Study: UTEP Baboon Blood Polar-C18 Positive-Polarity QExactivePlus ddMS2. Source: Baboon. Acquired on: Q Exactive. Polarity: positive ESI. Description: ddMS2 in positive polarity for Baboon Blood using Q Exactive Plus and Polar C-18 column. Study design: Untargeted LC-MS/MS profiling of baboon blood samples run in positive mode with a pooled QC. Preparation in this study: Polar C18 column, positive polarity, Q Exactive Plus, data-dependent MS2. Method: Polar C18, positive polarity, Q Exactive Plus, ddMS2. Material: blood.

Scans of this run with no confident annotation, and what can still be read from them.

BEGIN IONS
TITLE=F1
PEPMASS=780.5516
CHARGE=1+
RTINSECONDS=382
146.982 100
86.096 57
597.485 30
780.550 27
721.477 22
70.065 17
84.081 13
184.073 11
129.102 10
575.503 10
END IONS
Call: Ion C42H80NNaO8P+, likely [M+Na]+ of C42H80NO8P; structure open.
Assigned peaks: 70.065 C4H8N+; 84.081 C5H10N+; 86.096 C5H12N+; 146.982 C2H5NaO4P+; 721.477 C39H71NaO8P+ loss of C3H9N; 780.550 precursor

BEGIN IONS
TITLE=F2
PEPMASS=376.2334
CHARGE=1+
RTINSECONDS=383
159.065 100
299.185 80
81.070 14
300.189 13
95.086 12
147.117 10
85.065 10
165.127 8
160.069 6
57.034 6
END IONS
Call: Tentative composition C18H34NO7+.
Assigned peaks: 57.034 C3H5O+; 81.070 C6H9+; 85.065 C5H9O+; 95.086 C7H11+; 147.117 C11H15+; 159.065 C7H11O4+; 165.127 C11H17O+; 299.185 C16H27O5+ loss of C2H7NO2

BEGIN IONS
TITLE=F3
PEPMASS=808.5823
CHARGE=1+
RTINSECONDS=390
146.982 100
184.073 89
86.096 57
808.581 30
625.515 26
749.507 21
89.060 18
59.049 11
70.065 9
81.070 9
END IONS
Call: Tentatively the lipid PC 36:2 (C44H84NO8P, [M+Na]+). A better scan would help confirm this.
Assigned peaks: 59.049 C3H7O+; 70.065 C4H8N+; 81.070 C6H9+; 86.096 C5H12N+; 146.982 C2H5NaO4P+; 749.507 C41H75NaO8P+ loss of C3H9N; 808.581 precursor

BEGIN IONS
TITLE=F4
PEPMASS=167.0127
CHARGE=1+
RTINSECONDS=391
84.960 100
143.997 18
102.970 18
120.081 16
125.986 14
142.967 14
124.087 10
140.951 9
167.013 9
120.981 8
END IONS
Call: Likely inorganic or metal-containing ion.

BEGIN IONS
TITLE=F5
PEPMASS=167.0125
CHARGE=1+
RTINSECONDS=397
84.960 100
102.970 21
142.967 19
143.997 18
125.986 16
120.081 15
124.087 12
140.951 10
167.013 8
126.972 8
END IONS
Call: Likely inorganic or metal-containing ion. A better scan would help confirm this.

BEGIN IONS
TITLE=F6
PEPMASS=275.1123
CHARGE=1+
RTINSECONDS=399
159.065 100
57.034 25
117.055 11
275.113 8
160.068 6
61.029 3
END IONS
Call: Tentative composition C12H19O7+. The call may need more than this one scan.
Assigned peaks: 57.034 C3H5O+; 117.055 C5H9O3+ loss of C7H10O4; 159.065 C7H11O4+ loss of C5H8O3; 275.113 precursor

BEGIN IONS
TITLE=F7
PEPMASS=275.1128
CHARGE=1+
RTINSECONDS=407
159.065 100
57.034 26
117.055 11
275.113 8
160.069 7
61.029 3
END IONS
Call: Tentative composition C12H19O7+. The call may need more than this one scan.
Assigned peaks: 57.034 C3H5O+; 117.055 C5H9O3+ loss of C7H10O4; 159.065 C7H11O4+ loss of C5H8O3; 275.113 precursor

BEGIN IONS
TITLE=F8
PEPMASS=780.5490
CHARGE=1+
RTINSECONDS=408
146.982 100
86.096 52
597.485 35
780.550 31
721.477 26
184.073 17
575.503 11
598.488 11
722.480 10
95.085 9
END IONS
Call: Ion C42H80NNaO8P+, likely [M+Na]+ of C42H80NO8P; structure open.
Assigned peaks: 86.096 C5H12N+; 95.085 C7H11+; 146.982 C2H5NaO4P+; 721.477 C39H71NaO8P+ loss of C3H9N; 780.550 precursor

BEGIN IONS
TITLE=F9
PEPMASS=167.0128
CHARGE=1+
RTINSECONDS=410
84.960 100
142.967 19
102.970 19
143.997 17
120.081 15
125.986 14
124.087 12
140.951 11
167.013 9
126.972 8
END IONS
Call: Likely inorganic or metal-containing ion. A better scan would help confirm this.

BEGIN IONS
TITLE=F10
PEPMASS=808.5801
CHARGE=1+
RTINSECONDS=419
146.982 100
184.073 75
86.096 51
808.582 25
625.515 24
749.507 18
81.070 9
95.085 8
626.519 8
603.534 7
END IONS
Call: Tentative composition C44H84NNaO8P+. Class: Glycerophospholipids.
Assigned peaks: 81.070 C6H9+; 86.096 C5H12N+; 95.085 C7H11+; 146.982 C2H5NaO4P+; 749.507 C41H75NaO8P+ loss of C3H9N; 808.582 precursor

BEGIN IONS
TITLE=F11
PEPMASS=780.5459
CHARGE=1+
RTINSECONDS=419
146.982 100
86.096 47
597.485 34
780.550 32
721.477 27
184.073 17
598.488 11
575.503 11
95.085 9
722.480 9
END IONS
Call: Tentative composition C40H78NO13+. The call may need more than this one scan.

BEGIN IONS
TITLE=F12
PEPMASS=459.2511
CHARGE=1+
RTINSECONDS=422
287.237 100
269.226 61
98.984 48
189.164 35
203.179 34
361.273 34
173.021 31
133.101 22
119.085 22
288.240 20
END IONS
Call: Tentatively the lipid LPA 20:4 (C23H39O7P, [M+H]+).
Assigned peaks: 98.984 H4O4P+; 119.085 C9H11+; 133.101 C10H13+; 173.021 C3H10O6P+; 189.164 C14H21+; 203.179 C15H23+; 269.226 C20H29+ loss of C3H11O7P; 287.237 C20H31O+ loss of C3H9O6P; 361.273 C23H37O3+ loss of H3PO4

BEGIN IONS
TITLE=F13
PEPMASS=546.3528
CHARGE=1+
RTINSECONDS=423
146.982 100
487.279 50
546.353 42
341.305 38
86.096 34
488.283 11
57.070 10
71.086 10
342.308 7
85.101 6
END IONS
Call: Ion C26H54NNaO7P+, likely [M+Na]+ of C26H54NO7P; structure open.
Assigned peaks: 57.070 C4H9+; 71.086 C5H11+; 85.101 C6H13+; 86.096 C5H12N+; 146.982 C2H5NaO4P+; 341.305 C21H41O3+; 487.279 C23H45NaO7P+ loss of C3H9N; 546.353 precursor

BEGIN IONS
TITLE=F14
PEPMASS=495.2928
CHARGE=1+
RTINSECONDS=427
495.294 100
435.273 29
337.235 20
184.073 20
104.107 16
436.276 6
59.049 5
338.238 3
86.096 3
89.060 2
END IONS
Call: Precursor loses C2H4O2 to 435.273. Low-mass fragments fit 104.107 C5H14NO+, 89.060 C4H9O2+, 86.096 C5H12N+, 59.049 C3H7O+. Possible markers: 104.107 (choline).

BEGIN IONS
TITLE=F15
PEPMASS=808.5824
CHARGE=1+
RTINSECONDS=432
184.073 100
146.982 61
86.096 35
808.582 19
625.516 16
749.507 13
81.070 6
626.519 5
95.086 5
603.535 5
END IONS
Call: Tentative composition C44H84NNaO8P+.
Assigned peaks: 81.070 C6H9+; 86.096 C5H12N+; 95.086 C7H11+; 146.982 C2H5NaO4P+; 749.507 C41H75NaO8P+ loss of C3H9N; 808.582 precursor

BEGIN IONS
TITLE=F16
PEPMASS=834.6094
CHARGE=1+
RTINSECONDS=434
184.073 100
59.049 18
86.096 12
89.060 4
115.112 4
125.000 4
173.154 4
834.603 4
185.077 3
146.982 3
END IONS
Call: Low-mass fragments fit 86.096 C5H12N+, 59.049 C3H7O+.

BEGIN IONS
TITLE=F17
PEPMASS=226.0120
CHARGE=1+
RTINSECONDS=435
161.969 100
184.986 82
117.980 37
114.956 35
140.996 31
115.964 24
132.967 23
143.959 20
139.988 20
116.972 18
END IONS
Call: Likely inorganic or metal-containing ion.

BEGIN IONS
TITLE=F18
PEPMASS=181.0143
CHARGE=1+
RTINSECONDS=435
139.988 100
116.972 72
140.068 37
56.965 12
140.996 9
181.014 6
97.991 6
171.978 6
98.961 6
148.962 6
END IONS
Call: Likely inorganic or metal-containing ion.

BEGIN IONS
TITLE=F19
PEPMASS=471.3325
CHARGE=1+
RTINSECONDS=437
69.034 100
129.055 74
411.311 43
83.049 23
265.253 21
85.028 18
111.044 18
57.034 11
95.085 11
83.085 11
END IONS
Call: Precursor loses C2H4O2 to 411.311. Ranked ion formulas (unconfirmed): C26H47O7+ (96% of fragment height); C27H43N4O3+ (92% of fragment height). The first would be C26H46O7 as [M+H]+. Assuming C26H47O7+: main product ions: 411.311 C24H43O5+, 265.253 C18H33O+, 129.055 C6H9O3+, 111.044 C6H7O2+, 95.085 C7H11+, 85.028 C4H5O2+, 83.085 C6H11+, 83.049 C5H7O+, 69.034 C4H5O+, 57.034 C3H5O+.

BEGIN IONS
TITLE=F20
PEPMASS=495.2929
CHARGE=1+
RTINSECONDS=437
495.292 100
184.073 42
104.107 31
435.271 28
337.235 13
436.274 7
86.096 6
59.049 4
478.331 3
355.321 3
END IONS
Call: Precursor loses C2H4O2 to 435.271. Low-mass fragments fit 104.107 C5H14NO+, 86.096 C5H12N+, 59.049 C3H7O+. Possible markers: 104.107 (choline).

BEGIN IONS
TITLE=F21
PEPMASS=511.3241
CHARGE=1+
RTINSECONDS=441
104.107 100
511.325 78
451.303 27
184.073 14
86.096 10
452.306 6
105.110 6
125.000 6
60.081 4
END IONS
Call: The ion is C26H48NaO8+. A better scan would help confirm this.

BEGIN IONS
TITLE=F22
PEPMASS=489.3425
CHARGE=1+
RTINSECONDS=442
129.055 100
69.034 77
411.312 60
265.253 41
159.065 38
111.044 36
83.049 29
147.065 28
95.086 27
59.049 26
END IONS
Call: Ion C26H49O8+, likely [M+H]+ of C26H48O8; structure open. Class: Fatty Acyls.
Assigned peaks: 59.049 C3H7O+; 69.034 C4H5O+; 83.049 C5H7O+; 95.086 C7H11+; 111.044 C6H7O2+; 129.055 C6H9O3+; 147.065 C6H11O4+; 159.065 C7H11O4+; 265.253 C18H33O+; 411.312 C24H43O5+ loss of C2H6O3

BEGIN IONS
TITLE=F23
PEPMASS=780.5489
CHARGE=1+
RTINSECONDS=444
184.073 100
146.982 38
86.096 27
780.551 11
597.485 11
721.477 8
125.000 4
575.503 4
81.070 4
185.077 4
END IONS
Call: Tentatively the lipid PC 36:5 (C44H78NO8P, [M+H]+).
Assigned peaks: 86.096 C5H12N+; 125.000 C2H6O4P+; 184.073 C5H15NO4P+; 597.485 C32H70O7P+ loss of C12H9NO; 721.477 C41H70O8P+ loss of C3H9N; 780.551 precursor

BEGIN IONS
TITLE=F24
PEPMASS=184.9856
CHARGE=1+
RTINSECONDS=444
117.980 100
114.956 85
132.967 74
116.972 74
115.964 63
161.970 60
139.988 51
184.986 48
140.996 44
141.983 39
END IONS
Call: Likely inorganic or metal-containing ion.

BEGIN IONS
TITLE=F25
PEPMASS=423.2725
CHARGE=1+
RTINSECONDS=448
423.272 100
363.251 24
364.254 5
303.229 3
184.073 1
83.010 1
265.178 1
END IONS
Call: Ion C22H40NaO6+, likely [M+Na]+ of C22H40O6; structure open. A better scan would help confirm this.
Assigned peaks: 83.010 C2H4NaO2+; 303.229 C18H32NaO2+ loss of C4H8O4; 363.251 C20H36NaO4+ loss of C2H4O2; 423.272 precursor

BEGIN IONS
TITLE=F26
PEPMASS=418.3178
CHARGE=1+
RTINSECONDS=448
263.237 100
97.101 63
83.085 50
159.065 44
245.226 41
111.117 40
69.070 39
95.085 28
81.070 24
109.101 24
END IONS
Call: Ion C22H44NO6+, likely [M+NH4]+ of C22H40O6; structure open.
Assigned peaks: 69.070 C5H9+; 81.070 C6H9+; 83.085 C6H11+; 95.085 C7H11+; 97.101 C7H13+; 109.101 C8H13+; 111.117 C8H15+; 159.065 C7H11O4+

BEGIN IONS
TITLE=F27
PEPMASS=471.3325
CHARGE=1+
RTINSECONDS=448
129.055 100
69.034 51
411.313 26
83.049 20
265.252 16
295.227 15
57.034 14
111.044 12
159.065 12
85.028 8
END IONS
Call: Tentative composition C26H47O7+. This ion alone may not settle the call.
Assigned peaks: 57.034 C3H5O+; 69.034 C4H5O+; 83.049 C5H7O+; 85.028 C4H5O2+; 111.044 C6H7O2+; 129.055 C6H9O3+; 159.065 C7H11O4+; 265.252 C18H33O+; 295.227 C18H31O3+ loss of C8H16O4

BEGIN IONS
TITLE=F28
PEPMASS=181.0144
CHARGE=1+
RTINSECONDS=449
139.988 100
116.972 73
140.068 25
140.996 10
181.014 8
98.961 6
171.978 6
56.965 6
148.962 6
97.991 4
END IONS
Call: Likely inorganic or metal-containing ion.

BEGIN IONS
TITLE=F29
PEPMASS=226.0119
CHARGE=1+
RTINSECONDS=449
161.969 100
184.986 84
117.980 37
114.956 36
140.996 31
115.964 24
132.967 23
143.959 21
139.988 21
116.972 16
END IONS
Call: Likely inorganic or metal-containing ion.

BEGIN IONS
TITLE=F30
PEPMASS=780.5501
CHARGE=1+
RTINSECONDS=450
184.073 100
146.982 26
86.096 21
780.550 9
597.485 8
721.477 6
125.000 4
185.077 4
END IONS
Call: Tentative composition C42H80NNaO8P+.
Assigned peaks: 86.096 C5H12N+; 146.982 C2H5NaO4P+; 721.477 C39H71NaO8P+ loss of C3H9N; 780.550 precursor

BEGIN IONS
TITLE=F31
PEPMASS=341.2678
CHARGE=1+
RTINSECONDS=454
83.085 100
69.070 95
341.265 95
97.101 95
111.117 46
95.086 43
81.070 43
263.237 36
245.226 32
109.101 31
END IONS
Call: Low-mass fragments fit 111.117 C8H15+, 109.101 C8H13+, 97.101 C7H13+, 95.086 C7H11+, 83.085 C6H11+, 81.070 C6H9+, 69.070 C5H9+.

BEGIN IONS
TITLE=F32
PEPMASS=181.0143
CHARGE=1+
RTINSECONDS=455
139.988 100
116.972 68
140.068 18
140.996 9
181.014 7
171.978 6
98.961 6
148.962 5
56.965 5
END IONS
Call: Likely inorganic or metal-containing ion.

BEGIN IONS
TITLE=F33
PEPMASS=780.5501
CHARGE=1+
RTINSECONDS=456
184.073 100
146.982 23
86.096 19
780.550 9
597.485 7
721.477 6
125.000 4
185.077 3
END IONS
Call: Probably PC 36:5, C44H78NO8P, as [M+H]+.
Assigned peaks: 86.096 C5H12N+; 125.000 C2H6O4P+; 184.073 C5H15NO4P+; 597.485 C32H70O7P+ loss of C12H9NO; 780.550 precursor

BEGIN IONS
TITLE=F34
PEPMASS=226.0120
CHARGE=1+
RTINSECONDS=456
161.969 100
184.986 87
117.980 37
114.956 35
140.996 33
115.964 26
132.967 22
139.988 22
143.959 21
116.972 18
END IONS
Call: Likely inorganic or metal-containing ion.
